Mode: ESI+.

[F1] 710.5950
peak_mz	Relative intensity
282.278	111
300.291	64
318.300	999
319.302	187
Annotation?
Candidate ion formulas, none certain: C42H80NO7+, score 0.33. Retention 400 s.

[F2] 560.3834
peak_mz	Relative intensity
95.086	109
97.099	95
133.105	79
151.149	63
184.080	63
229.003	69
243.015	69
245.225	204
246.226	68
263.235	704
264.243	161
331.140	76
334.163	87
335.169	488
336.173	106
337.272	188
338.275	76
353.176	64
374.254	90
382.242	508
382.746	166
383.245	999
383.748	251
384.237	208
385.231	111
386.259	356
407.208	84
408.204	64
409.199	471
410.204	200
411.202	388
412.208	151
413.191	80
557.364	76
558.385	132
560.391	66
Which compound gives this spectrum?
Low-mass fragments fit 151.149 C11H19+, 97.099 C7H13+, 95.086 C7H11+. Retention 550 s.

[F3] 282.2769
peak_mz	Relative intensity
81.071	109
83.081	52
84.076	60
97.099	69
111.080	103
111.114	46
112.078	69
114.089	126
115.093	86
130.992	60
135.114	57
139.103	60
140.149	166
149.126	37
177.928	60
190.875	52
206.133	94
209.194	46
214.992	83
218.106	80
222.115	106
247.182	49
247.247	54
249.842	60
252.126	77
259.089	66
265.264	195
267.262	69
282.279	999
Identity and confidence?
Composition C18H36NO+; not identified further. A better scan would help confirm this. Retention 579 s.

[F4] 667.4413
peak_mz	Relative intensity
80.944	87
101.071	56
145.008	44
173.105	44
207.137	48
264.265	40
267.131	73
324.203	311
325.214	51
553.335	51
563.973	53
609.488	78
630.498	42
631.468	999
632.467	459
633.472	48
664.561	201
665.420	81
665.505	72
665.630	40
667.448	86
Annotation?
Losses from the precursor: HCl to 631.468. Low-mass fragments fit 101.071 C4H9N2O+. Retention 816 s.

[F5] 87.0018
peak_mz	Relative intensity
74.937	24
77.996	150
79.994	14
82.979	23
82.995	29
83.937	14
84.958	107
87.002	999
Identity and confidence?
Likely inorganic or metal-containing ion. A better scan would help confirm this. (p = 0.78). Retention 897 s.

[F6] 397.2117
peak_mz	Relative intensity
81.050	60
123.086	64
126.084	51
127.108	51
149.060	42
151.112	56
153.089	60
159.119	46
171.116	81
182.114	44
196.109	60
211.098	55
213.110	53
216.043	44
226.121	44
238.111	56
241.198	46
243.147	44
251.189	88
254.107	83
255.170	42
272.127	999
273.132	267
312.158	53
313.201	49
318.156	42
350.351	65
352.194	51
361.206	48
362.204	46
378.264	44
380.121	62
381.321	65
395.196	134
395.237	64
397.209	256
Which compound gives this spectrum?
Tentative composition C23H29N2O4+. A better scan would help confirm this. (p = 0.81). Retention 298 s.
Peak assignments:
m/z 149.060 C9H9O2+
m/z 151.112 C10H15O+
m/z 171.116 C13H15+
m/z 211.098 C11H15O4+
m/z 213.110 C11H17O4+
m/z 226.121 C15H16NO+
m/z 243.147 C15H19N2O+
m/z 255.170 C13H23N2O3+
m/z 272.127 C16H18NO3+
m/z 312.158 C19H22NO3+ (C4H7NO lost)
m/z 397.209 C23H29N2O4+ (precursor)

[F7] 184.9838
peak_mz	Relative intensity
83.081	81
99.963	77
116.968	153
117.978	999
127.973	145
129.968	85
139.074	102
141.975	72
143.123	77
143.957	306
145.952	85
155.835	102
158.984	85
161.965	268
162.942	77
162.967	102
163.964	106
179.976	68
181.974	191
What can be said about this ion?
Likely inorganic or metal-containing ion. (p = 0.80). Retention 723 s.

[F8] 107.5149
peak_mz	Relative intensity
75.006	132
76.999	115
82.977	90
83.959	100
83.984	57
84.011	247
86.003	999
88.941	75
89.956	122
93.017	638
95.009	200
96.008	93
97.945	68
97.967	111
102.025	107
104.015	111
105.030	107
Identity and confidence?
No annotation. Retention 895 s.

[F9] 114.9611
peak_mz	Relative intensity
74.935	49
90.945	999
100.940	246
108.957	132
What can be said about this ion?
Likely inorganic or metal-containing ion. (p = 0.80). Retention 898 s.

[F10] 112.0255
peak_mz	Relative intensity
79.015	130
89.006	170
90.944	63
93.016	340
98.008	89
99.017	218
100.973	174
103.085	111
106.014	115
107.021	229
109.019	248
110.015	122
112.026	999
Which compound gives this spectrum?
Low-mass fragments fit 99.017 C3H3N2O2+. Retention 403 s.

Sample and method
Species: Mus musculus
Acquired on: maXis
Preparation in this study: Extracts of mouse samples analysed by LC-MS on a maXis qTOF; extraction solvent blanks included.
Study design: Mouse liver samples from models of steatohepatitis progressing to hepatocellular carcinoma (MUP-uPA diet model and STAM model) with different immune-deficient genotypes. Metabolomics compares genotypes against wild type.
Model: MUP-uPA
Genotype: Iga knockout
Data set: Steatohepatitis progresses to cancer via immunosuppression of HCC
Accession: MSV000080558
